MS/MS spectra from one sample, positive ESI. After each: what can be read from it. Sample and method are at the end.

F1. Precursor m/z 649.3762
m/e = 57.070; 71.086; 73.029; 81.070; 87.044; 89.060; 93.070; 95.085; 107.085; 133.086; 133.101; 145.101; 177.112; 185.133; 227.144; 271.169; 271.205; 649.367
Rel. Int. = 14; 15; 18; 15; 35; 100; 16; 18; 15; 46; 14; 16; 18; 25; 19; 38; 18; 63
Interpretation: Small ions: 145.101 C11H13+, 107.085 C8H11+, 95.085 C7H11+, 93.070 C7H9+, 89.060 C4H9O2+, 87.044 C4H7O2+, 81.070 C6H9+, 73.029 C3H5O2+, 71.086 C5H11+, 57.070 C4H9+. Commonly read as 89.060 (polyethylene glycol unit), though other structures fit. Candidate ion formulas, none certain: C30H58NaO13+ (score 0.11, explains 96%); C36H57O8S+ (score 0.10, explains 96%). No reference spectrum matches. RT 357 s.

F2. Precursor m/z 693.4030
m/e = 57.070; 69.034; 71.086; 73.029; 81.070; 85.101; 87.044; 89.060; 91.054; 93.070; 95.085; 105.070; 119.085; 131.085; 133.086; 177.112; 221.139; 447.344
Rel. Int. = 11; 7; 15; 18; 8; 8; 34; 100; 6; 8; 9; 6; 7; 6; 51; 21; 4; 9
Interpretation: Tentative composition C32H62NaO14+. RT 357 s.
Peak assignments: 57.070: C4H9+; 69.034: C4H5O+; 71.086: C5H11+; 73.029: C3H5O2+; 81.070: C6H9+; 85.101: C6H13+; 87.044: C4H7O2+; 89.060: C4H9O2+; 91.054: C7H7+; 93.070: C7H9+; 95.085: C7H11+; 105.070: C8H9+; 119.085: C9H11+; 131.085: C10H11+; 177.112: C8H17O4+; 447.344: C26H48NaO4+
Possible structures for C32H62O14 [M+Na]+ (probability): CCCCCCCCCC(=O)OCCOCCOCCOCCOCCOCCOCCOCCOCCOCCOCC(=O)O (0.38); not listed (0.62)

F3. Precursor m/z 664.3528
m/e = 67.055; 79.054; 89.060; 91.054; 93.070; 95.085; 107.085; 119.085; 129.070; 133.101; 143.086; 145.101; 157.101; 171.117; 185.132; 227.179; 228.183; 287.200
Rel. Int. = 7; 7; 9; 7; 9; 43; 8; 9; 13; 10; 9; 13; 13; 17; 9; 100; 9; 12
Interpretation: Tentative composition C31H54NO14+. The call may need more than this one scan. RT 360 s.
Peak assignments: 67.055: C5H7+; 79.054: C6H7+; 89.060: C4H9O2+; 91.054: C7H7+; 93.070: C7H9+; 95.085: C7H11+; 107.085: C8H11+; 119.085: C9H11+; 129.070: C10H9+; 143.086: C11H11+; 145.101: C11H13+; 157.101: C12H13+; 171.117: C13H15+; 185.132: C14H17+; 227.179: C17H23+; 287.200: C19H27O2+

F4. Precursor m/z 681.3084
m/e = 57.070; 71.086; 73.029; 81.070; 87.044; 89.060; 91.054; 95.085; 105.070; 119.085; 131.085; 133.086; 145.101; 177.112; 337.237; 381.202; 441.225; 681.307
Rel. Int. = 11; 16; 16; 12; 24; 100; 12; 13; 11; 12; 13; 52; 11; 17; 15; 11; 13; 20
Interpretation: Small ions: 145.101 C11H13+, 131.085 C10H11+, 119.085 C9H11+, 105.070 C8H9+, 95.085 C7H11+, 91.054 C7H7+, 89.060 C4H9O2+, 87.044 C4H7O2+, 81.070 C6H9+, 73.029 C3H5O2+, 71.086 C5H11+, 57.070 C4H9+. Commonly read as 89.060 (polyethylene glycol unit), though other structures fit. Candidate ion formulas, none certain: C32H50NaO14+ (score 0.31, explains 100%). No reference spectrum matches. RT 360 s.

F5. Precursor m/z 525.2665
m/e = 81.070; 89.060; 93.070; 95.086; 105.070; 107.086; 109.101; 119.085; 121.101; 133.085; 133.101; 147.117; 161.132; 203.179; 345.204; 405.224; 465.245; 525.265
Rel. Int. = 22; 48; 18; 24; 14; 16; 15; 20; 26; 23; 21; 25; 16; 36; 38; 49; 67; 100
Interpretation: Losses from the precursor: C2H4O2 to 465.245, C6H12O6 to 345.204. Small ions: 161.132 C12H17+, 147.117 C11H15+, 121.101 C9H13+, 119.085 C9H11+, 109.101 C8H13+, 107.086 C8H11+, 105.070 C8H9+, 95.086 C7H11+, 93.070 C7H9+, 89.060 C4H9O2+, 81.070 C6H9+. Commonly read as 89.060 (polyethylene glycol unit), though other structures fit. Formula: undetermined. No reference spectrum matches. RT 361 s.

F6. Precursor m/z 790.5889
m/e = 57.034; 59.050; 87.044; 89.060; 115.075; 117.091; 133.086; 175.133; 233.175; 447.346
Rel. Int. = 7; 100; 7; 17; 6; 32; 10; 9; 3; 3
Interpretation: [M+NH4]+ of C39H80O14, probably CC(O)COC(C)COC(C)COC(C)COC(C)COC(C)COC(C)COC(C)COC(C)COC(C)COC(C)COC(C)COC(C)CO. Class: Organooxygen compounds. RT 361 s.
Peak assignments: 57.034: C3H5O+; 59.050: C3H7O+; 87.044: C4H7O2+; 89.060: C4H9O2+ from *COC(C)CO; 115.075: C6H11O2+; 117.091: C6H13O2+; 175.133: C9H19O3+
Possible structures for C39H80O14 [M+NH4]+ (probability): CC(O)COC(C)COC(C)COC(C)COC(C)COC(C)COC(C)COC(C)COC(C)COC(C)COC(C)COC(C)COC(C)CO (0.76); not listed (0.24)

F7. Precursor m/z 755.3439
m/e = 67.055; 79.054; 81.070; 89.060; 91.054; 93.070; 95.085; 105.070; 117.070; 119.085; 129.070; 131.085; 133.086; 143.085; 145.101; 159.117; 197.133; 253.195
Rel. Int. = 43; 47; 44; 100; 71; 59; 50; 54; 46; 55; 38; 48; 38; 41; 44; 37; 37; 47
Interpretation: Small ions: 159.117 C12H15+, 145.101 C11H13+, 143.085 C11H11+, 131.085 C10H11+, 129.070 C10H9+, 119.085 C9H11+, 117.070 C9H9+, 105.070 C8H9+, 95.085 C7H11+, 93.070 C7H9+, 91.054 C7H7+, 89.060 C4H9O2+, 81.070 C6H9+, 79.054 C6H7+, 67.055 C5H7+. Commonly read as 91.054 (benzyl or tropylium), 89.060 (polyethylene glycol unit), though other structures fit. Candidate ion formulas, none certain: C32H55N2O18+ (score 0.48, explains 100%); C44H51O11+ (score 0.10, explains 100%). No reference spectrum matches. RT 362 s.

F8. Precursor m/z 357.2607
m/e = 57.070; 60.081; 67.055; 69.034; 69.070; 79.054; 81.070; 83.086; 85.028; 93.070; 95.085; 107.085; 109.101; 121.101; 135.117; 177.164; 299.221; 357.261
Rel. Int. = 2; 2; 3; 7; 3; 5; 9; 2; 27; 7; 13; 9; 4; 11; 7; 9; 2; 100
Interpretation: Tentatively 2-[2-[2-(2-decoxyethoxy)ethoxy]ethoxy]ethanol, CCCCCCCCCCOCCOCCOCCOCCO or a related isomer (C18H38O5, [M+Na]+). Class: Organooxygen compounds. This ion alone may not settle the call. RT 362 s.
Peak assignments: 57.070: C4H9+; 67.055: C5H7+; 69.034: C4H5O+; 69.070: C5H9+; 79.054: C6H7+; 81.070: C6H9+; 83.086: C6H11+; 85.028: C4H5O2+; 93.070: C7H9+; 95.085: C7H11+; 107.085: C8H11+; 109.101: C8H13+; 121.101: C9H13+; 135.117: C10H15+; 177.164: C13H21+; 357.261: precursor

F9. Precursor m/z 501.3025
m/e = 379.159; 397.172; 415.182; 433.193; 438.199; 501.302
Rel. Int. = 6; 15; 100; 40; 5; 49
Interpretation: The ion is C24H46NaO9+. This ion alone may not settle the call. Some main peaks are unassigned, so the spectrum may be mixed. RT 363 s.

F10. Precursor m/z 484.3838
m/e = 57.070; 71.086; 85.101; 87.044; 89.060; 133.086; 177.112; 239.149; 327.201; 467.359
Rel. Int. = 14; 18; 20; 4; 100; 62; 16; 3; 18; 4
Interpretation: Tentatively CCCCCCCCCCOCCOCCOCCOCCOCCOCCOCCO or a related isomer (C24H50O8, [M+NH4]+). Class: Organooxygen compounds. RT 363 s.
Peak assignments: 57.070: C4H9+; 71.086: C5H11+; 85.101: C6H13+; 89.060: C4H9O2+; 177.112: C8H17O4+; 327.201: C14H31O8+; 467.359: C24H51O8+ loss of NH3
Possible structures for C24H50O8 [M+NH4]+ (probability): CCCCCCCCCCOCCOCCOCCOCCOCCOCCOCCO (0.67); not listed (0.33)

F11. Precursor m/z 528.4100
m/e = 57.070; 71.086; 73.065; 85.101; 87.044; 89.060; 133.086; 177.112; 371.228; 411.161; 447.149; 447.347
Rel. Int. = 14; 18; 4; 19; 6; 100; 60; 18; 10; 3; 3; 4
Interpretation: Likely CCCCCCCCCCOCCOCCOCCOCCOCCOCCOCCOCCO or a close isomer (C26H54O9, [M+NH4]+). Class: Organooxygen compounds. RT 363 s.
Peak assignments: 57.070: C4H9+; 71.086: C5H11+; 85.101: C6H13+; 87.044: C4H7O2+; 89.060: C4H9O2+; 177.112: C8H17O4+; 371.228: C16H35O9+
Possible structures for C26H54O9 [M+NH4]+ (probability): CCCCCCCCCCOCCOCCOCCOCCOCCOCCOCCOCCO (0.70); not listed (0.30)

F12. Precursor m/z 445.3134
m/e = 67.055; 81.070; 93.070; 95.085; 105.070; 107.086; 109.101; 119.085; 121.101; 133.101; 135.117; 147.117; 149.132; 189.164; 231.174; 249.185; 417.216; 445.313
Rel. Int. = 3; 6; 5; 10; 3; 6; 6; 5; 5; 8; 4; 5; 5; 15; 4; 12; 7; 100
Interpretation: Ion C22H46NaO7+, likely [M+Na]+ of C22H46O7; structure open. Class: Organooxygen compounds. This ion alone may not settle the call. RT 363 s.
Peak assignments: 67.055: C5H7+; 81.070: C6H9+; 93.070: C7H9+; 95.085: C7H11+; 105.070: C8H9+; 107.086: C8H11+; 109.101: C8H13+; 119.085: C9H11+; 121.101: C9H13+; 135.117: C10H15+; 147.117: C11H15+; 149.132: C11H17+; 189.164: C14H21+; 231.174: C16H23O+; 445.313: precursor

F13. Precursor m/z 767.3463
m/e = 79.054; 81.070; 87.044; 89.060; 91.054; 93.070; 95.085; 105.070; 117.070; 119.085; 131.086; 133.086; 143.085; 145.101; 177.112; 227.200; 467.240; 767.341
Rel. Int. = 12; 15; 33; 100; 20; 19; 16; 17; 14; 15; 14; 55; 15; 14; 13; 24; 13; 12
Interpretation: Tentative composition C36H56NaO16+. This ion alone may not settle the call. RT 363 s.
Peak assignments: 79.054: C6H7+; 81.070: C6H9+; 87.044: C4H7O2+; 89.060: C4H9O2+; 91.054: C7H7+; 93.070: C7H9+; 95.085: C7H11+; 105.070: C8H9+; 117.070: C9H9+; 119.085: C9H11+; 131.086: C10H11+; 143.085: C11H11+; 145.101: C11H13+; 177.112: C8H17O4+; 227.200: C14H27O2+; 467.240: C26H36NaO6+; 767.341: precursor

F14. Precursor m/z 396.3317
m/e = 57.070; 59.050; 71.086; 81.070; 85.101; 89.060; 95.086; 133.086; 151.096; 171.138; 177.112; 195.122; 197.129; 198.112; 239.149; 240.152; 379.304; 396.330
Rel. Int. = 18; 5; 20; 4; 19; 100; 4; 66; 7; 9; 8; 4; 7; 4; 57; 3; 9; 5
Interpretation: Tentatively 2-[2-[2-[2-(2-decoxyethoxy)ethoxy]ethoxy]ethoxy]ethanol, CCCCCCCCCCOCCOCCOCCOCCOCCO or a related isomer (C20H42O6, [M+NH4]+). RT 364 s.
Peak assignments: 57.070: C4H9+; 59.050: C3H7O+; 71.086: C5H11+; 81.070: C6H9+; 85.101: C6H13+; 89.060: C4H9O2+; 151.096: C6H15O4+; 171.138: C10H19O2+; 177.112: C8H17O4+; 195.122: C8H19O5+; 239.149: C10H23O6+; 379.304: C20H43O6+ loss of NH3; 396.330: precursor
Possible structures for C20H42O6 [M+NH4]+ (probability): 2-[2-[2-[2-(2-decoxyethoxy)ethoxy]ethoxy]ethoxy]ethanol, CCCCCCCCCCOCCOCCOCCOCCOCCO (0.50); CCCCC(C)CCCCOCCOCCOCCOCCOCCO (0.06); CCCCCCC(C)CCOCCOCCOCCOCCOCCO (0.05); CC(C)CCCCCCCOCCOCCOCCOCCOCCO (0.04); CCCCCC(C)CCCOCCOCCOCCOCCOCCO (0.04); not listed (0.31)

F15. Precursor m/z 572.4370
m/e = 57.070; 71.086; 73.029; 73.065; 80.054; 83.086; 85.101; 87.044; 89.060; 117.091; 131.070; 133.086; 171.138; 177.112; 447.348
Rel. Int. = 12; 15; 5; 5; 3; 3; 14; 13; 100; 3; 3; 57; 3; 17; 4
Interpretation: Tentatively CCCCCCCCCCOCCOCCOCCOCCOCCOCCOCCOCCOCCO or a related isomer (C28H58O10, [M+NH4]+). Class: Organooxygen compounds. RT 364 s.
Peak assignments: 57.070: C4H9+; 71.086: C5H11+; 73.029: C3H5O2+; 73.065: C4H9O+; 85.101: C6H13+; 87.044: C4H7O2+; 89.060: C4H9O2+; 177.112: C8H17O4+
Possible structures for C28H58O10 [M+NH4]+ (probability): CCCCCCCCCCOCCOCCOCCOCCOCCOCCOCCOCCOCCO (0.52); CC(C)CCCCCCCOCCOCCOCCOCCOCCOCCOCCOCCOCCO (0.04); not listed (0.44)

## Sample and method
Species: Homo sapiens
Mass spectrometer: Q Exactive
Study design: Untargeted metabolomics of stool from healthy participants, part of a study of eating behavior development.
Run details: extract: ethanol-water (9:1); material: stool; clinical group: healthy; method: C18 RP-UHPLC, Q Exactive, positive mode
Study: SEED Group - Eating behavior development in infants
